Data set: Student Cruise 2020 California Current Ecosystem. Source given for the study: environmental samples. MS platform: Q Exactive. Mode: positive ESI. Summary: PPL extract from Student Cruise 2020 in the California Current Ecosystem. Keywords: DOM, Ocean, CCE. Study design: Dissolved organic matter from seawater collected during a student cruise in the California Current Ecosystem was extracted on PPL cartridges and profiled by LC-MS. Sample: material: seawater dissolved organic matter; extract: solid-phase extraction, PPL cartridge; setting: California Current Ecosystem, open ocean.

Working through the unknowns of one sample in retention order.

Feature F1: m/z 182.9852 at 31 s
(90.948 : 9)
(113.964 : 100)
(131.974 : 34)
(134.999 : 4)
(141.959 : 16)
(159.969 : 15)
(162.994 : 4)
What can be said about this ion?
Likely inorganic or metal-containing ion. (p = 0.80)

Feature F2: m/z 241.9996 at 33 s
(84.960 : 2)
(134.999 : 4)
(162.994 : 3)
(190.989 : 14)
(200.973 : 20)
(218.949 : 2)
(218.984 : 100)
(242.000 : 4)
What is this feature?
Likely inorganic or metal-containing ion. (p = 0.80)

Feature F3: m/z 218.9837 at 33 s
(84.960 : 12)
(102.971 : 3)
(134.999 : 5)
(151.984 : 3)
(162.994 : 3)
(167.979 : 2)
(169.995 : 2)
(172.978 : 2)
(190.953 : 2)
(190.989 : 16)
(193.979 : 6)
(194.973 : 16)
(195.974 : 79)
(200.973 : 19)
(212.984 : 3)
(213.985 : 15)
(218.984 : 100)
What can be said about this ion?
Likely inorganic or metal-containing ion. (p = 0.80)

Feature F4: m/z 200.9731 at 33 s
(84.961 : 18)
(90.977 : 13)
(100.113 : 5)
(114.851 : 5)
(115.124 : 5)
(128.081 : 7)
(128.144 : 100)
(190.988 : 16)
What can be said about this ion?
Reads as calcium adduct ion (CaC8H3NO3+). A better scan would help confirm this. (p = 0.91)

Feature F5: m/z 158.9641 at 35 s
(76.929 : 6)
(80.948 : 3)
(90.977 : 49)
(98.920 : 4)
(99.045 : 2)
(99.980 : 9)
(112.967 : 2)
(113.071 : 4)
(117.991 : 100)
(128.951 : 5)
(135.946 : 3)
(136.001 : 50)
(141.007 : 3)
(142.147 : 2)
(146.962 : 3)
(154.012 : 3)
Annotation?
Likely inorganic or metal-containing ion. A better scan would help confirm this. (p = 0.78)

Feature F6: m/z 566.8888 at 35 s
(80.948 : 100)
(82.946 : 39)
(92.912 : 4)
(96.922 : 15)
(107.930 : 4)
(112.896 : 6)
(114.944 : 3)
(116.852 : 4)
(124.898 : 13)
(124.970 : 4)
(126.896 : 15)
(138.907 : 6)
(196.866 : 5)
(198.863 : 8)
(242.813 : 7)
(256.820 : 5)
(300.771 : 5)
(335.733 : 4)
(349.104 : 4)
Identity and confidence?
Likely inorganic or metal-containing ion. (p = 0.80)

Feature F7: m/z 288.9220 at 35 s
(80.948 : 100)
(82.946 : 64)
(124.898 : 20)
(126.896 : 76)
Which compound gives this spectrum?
Likely inorganic or metal-containing ion. (p = 0.80)

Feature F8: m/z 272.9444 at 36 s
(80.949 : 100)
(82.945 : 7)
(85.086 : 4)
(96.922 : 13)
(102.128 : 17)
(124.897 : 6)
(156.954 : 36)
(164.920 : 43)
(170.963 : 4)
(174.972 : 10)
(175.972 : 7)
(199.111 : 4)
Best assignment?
Likely inorganic or metal-containing ion. (p = 0.80)

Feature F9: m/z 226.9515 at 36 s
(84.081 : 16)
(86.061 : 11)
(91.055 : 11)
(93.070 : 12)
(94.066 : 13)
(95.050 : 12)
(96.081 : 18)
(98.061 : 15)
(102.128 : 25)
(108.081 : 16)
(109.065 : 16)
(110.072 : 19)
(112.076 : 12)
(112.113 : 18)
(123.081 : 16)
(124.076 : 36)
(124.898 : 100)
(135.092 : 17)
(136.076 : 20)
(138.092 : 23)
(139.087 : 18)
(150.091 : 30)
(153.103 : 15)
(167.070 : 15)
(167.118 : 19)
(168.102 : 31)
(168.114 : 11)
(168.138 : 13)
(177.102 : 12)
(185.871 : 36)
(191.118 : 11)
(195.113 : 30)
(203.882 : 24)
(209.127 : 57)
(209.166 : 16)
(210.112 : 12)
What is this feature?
Reads as salt cluster ion (C3HO4F3Na3+). A better scan would help confirm this. (p = 0.95)

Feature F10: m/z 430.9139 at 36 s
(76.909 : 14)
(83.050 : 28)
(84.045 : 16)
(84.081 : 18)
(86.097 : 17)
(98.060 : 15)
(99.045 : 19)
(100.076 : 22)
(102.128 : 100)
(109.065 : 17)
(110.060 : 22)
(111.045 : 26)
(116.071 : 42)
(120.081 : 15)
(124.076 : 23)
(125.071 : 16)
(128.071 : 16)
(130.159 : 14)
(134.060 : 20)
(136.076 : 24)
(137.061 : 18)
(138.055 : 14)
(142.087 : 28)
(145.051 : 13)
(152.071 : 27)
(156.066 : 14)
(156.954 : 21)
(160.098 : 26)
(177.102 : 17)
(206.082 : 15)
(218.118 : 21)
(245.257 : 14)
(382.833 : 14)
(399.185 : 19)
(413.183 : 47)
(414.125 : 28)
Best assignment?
Likely inorganic or metal-containing ion. A better scan would help confirm this. (p = 0.77)

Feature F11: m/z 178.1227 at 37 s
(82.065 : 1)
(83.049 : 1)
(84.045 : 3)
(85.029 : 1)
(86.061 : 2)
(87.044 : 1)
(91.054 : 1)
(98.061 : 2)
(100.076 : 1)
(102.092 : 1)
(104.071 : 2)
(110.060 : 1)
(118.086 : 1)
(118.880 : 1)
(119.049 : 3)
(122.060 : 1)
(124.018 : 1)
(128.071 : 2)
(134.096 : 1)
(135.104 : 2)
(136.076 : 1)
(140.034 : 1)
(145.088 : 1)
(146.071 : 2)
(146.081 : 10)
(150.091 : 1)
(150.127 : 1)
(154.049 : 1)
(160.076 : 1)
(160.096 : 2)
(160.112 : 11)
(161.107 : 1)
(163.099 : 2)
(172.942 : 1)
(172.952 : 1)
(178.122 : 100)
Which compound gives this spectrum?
Ion C11H16NO+, likely [M+H]+ of C11H15NO; structure open. (p = 0.79).
Peak formulas, by exact mass: m/z 82.065 C5H8N+; m/z 83.049 C5H7O+; m/z 84.045 C4H6NO+; m/z 86.061 C4H8NO+; m/z 91.054 C7H7+; m/z 98.061 C5H8NO+; m/z 100.076 C5H10NO+; m/z 102.092 C5H12NO+; m/z 110.060 C6H8NO+; m/z 119.049 C8H7O+; m/z 122.060 C7H8NO+; m/z 134.096 C9H12N+; m/z 135.104 C9H13N+•; m/z 136.076 C8H10NO+; m/z 150.091 C9H12NO+; m/z 150.127 C10H16N+; m/z 160.112 C11H14N+; m/z 163.099 C10H13NO+•; m/z 178.122 C11H16NO+ precursor

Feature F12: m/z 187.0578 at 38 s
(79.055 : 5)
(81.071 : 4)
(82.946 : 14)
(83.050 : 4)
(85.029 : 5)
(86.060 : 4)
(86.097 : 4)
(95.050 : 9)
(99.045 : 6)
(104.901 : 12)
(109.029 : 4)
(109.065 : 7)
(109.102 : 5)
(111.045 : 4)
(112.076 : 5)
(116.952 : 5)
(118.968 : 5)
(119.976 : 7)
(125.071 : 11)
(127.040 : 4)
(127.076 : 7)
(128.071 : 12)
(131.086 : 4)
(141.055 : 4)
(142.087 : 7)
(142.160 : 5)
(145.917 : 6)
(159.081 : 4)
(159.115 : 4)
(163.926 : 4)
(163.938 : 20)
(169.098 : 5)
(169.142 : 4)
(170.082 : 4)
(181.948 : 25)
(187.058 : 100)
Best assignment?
No confident formula. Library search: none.

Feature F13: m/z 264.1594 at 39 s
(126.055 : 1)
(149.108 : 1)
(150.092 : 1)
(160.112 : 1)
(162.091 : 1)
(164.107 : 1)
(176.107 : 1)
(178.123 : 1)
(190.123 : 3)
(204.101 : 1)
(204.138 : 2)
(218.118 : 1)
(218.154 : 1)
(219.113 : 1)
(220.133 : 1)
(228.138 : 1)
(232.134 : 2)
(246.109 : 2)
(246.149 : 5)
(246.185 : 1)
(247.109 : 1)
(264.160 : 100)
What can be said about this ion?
Ion C15H22NO3+, likely [M+H]+ of C15H21NO3; structure open. (p = 0.85).
Peak formulas, by exact mass: m/z 126.055 C6H8NO2+; m/z 150.092 C9H12NO+; m/z 160.112 C11H14N+; m/z 162.091 C10H12NO+; m/z 164.107 C10H14NO+; m/z 176.107 C11H14NO+; m/z 178.123 C11H16NO+; m/z 190.123 C12H16NO+; m/z 204.138 C13H18NO+; m/z 218.118 C13H16NO2+; m/z 218.154 C14H20NO+; m/z 232.134 C14H18NO2+; m/z 246.149 C15H20NO2+; m/z 264.160 C15H22NO3+ precursor

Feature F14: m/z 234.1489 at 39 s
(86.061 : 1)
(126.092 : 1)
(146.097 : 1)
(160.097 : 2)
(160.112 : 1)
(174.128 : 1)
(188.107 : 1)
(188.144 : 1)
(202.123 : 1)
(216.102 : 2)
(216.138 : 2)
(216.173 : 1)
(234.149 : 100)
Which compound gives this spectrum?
The ion is C14H20NO2+. (p = 1.00).
Peak formulas, by exact mass: m/z 86.061 C4H8NO+; m/z 126.092 C7H12NO+; m/z 146.097 C10H12N+; m/z 160.112 C11H14N+; m/z 174.128 C12H16N+; m/z 188.107 C12H14NO+; m/z 188.144 C13H18N+; m/z 202.123 C13H16NO+; m/z 216.138 C14H18NO+; m/z 234.149 C14H20NO2+ precursor

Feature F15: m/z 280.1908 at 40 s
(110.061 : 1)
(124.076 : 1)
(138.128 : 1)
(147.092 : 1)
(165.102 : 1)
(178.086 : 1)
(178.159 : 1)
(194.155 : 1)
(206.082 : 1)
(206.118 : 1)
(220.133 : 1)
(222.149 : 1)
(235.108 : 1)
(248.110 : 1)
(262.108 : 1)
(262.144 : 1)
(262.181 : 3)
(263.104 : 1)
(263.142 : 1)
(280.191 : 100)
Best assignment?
Tentative composition C16H26NO3+. (p = 0.90).
Chance of each structure for C16H25NO3 [M+H]+: CC1CC(O)C2(CCCN3CCCC32)C2CC(=O)OC12: 0.11; CC1CC2(O)C(=O)CC(C1O)C21CCCN2CCCC21: 0.03; not listed: 0.86
Peak formulas, by exact mass: m/z 110.061 C6H8NO+; m/z 124.076 C7H10NO+; m/z 138.128 C9H16N+; m/z 178.086 C10H12NO2+; m/z 178.159 C12H20N+; m/z 194.155 C12H20NO+; m/z 206.118 C12H16NO2+; m/z 220.133 C13H18NO2+; m/z 222.149 C13H20NO2+; m/z 262.181 C16H24NO2+; m/z 280.191 C16H26NO3+ precursor

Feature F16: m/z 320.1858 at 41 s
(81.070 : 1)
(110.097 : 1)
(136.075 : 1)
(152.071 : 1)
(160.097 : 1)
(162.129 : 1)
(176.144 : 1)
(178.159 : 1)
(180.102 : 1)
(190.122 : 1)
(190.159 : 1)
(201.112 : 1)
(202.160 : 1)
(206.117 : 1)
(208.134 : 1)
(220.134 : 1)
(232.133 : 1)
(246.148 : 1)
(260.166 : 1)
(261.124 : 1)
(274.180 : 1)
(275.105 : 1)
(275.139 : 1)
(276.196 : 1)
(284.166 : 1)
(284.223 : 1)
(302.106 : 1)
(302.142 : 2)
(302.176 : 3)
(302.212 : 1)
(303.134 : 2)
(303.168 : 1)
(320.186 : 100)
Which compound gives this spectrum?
Ion C18H26NO4+, likely [M+H]+ of C18H25NO4; structure open. (p = 0.75).
Chance of each structure for C18H25NO4 [M+H]+: CC1=CC2(CCCCN3C(C4CC(C)C(=O)O4)CCC32)OC1=O: 0.13; COc1ccc(N(C)C(=O)CC2(CC(=O)O)CCCCC2)cc1: 0.10; not listed: 0.77
Peak formulas, by exact mass: m/z 81.070 C6H9+; m/z 110.097 C7H12N+; m/z 136.075 C8H10NO+; m/z 152.071 C8H10NO2+; m/z 160.097 C7H14NO3+; m/z 162.129 C11H16N+; m/z 176.144 C12H18N+; m/z 178.159 C12H20N+; m/z 180.102 C10H14NO2+; m/z 190.122 C12H16NO+; m/z 190.159 C13H20N+; m/z 201.112 C10H17O4+; m/z 202.160 C14H20N+; m/z 206.117 C12H16NO2+; m/z 208.134 C12H18NO2+; m/z 220.134 C13H18NO2+; m/z 260.166 C16H22NO2+; m/z 274.180 C17H24NO2+; m/z 276.196 C17H26NO2+; m/z 284.166 C18H22NO2+; m/z 302.176 C18H24NO3+; m/z 320.186 C18H26NO4+ precursor
